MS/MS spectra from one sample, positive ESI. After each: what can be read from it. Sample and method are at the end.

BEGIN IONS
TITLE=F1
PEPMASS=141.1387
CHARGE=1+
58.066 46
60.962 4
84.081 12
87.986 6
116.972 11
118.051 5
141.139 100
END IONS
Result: Ion C8H17N2+, likely [M+H]+ of C8H16N2; structure open. Estimated probability 0.75. RT 4.5 min.
Peak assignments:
- 141.139 = C8H17N2+ (precursor)
- 84.081 = C5H10N+ (C3H7N lost)
- 58.066 = C3H8N+ (C5H9N lost)

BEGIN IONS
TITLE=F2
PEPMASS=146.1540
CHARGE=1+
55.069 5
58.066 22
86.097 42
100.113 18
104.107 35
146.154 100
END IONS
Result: Ion C8H20NO+, likely [M+H]+ of C8H19NO; structure open. Estimated probability 0.90. RT 4.4 min.
Candidates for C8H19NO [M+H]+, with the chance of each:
- N-ethyl-N-propylpropan-1-amine oxide, CCC[N+]([O-])(CC)CCC: 0.31
- CCCC[N+](C)([O-])CCC (in silico): 0.06
- other: 0.63
Peak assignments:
- 146.154 = C8H20NO+ (precursor)
- 104.107 = C5H14NO+ (C3H6 lost)
- 100.113 = C6H14N+ (C2H6O lost)
- 86.097 = C5H12N+ (C3H8O lost)
- 58.066 = C3H8N+ (C5H12O lost)

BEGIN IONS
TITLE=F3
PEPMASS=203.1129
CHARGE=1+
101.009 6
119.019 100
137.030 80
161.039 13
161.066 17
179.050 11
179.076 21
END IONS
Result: Probably not a sample metabolite as such: magnesium adduct ion, MgC8H19O4+. Estimated probability 0.80. RT 4.5 min.

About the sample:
Organism: Homo sapiens
MS platform: Thermo Scientific Q Exactive Orbitrap
Treatment: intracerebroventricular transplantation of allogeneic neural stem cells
Material: cerebrospinal fluid
Clinical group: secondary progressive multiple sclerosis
Time: 1 month after transplantation
Method: lipidomics positive mode
Sample: time group: FU1
Title: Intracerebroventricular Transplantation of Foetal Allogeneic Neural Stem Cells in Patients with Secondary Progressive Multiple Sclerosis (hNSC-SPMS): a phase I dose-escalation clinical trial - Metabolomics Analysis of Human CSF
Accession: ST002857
